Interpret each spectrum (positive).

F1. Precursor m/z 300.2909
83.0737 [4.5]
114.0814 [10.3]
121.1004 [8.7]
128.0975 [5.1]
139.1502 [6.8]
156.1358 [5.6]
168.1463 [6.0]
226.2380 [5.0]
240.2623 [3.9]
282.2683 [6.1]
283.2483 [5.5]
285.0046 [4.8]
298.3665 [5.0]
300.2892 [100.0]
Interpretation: Ion formula probably C18H38NO2+. This scan alone may not settle the call. tR 7.2 min.

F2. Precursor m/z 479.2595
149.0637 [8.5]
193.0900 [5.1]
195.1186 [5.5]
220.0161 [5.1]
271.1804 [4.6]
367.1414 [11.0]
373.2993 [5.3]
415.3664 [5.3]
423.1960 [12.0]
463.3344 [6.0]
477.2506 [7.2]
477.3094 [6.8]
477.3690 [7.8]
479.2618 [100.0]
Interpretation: Losses from the precursor: C4H8 to 423.1960. tR 7.2 min.

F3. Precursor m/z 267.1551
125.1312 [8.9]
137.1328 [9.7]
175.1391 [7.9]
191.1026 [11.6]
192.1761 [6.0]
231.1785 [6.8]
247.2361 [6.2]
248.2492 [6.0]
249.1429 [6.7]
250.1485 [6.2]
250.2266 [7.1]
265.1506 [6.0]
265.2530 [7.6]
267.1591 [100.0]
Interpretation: Ion formula probably C15H23O4+. This scan alone may not settle the call. tR 7.2 min.

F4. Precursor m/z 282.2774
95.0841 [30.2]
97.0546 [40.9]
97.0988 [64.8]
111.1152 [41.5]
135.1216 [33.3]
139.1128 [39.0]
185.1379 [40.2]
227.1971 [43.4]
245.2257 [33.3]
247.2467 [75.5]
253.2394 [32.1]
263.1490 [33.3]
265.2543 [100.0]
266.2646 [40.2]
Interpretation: Tentatively the lipid FA 18:1 amide (C18H35NO, [M+H]+). tR 7.2 min.

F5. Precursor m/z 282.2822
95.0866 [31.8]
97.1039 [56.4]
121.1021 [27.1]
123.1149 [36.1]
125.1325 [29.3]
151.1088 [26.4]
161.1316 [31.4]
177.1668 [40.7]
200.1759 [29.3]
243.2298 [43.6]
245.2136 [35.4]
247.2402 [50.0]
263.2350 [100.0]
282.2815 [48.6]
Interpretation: Small ions: 125.1325 C9H17+, 95.0866 C7H11+. tR 7.3 min.

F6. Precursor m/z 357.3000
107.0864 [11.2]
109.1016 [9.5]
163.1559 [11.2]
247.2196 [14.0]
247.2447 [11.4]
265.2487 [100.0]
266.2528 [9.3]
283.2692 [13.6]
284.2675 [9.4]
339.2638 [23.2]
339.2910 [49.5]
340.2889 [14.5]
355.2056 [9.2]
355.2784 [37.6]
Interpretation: The ion is C21H41O4+. Some main peaks are unassigned, so the spectrum may be mixed. tR 7.3 min.

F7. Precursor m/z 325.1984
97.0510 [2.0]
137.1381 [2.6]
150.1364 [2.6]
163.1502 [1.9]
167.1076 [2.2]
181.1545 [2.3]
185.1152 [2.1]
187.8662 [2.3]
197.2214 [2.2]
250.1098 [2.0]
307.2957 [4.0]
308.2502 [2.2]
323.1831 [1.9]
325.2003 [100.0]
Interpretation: The ion is C16H30NaO5+. This ion alone may not settle the call. tR 7.3 min.

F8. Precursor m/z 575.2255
175.1241 [26.6]
233.1689 [31.9]
261.1074 [65.6] "C13H18NaO4+"
262.1070 [25.0]
313.1728 [23.8]
313.1953 [23.1]
327.1753 [22.2]
337.0578 [22.2] "C15H13O9+"
337.0999 [85.3]
365.0463 [32.5]
365.1349 [100.0]
366.1340 [48.4]
447.2939 [35.3]
573.3832 [41.5]
Interpretation: Ion C31H36NaO9+, likely [M+Na]+ of C31H36O9; structure open. This scan alone may not settle the call. tR 7.4 min.

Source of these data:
Source: Homo sapiens
Mass spectrometer: maXis
Study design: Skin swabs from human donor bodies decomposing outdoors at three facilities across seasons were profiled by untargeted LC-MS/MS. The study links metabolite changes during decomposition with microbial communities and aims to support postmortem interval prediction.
Extract: 80% methanol
Material: skin swab
Method: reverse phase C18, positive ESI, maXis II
Treatment: decomposition of donor body outdoors
Clinical group: deceased
Project: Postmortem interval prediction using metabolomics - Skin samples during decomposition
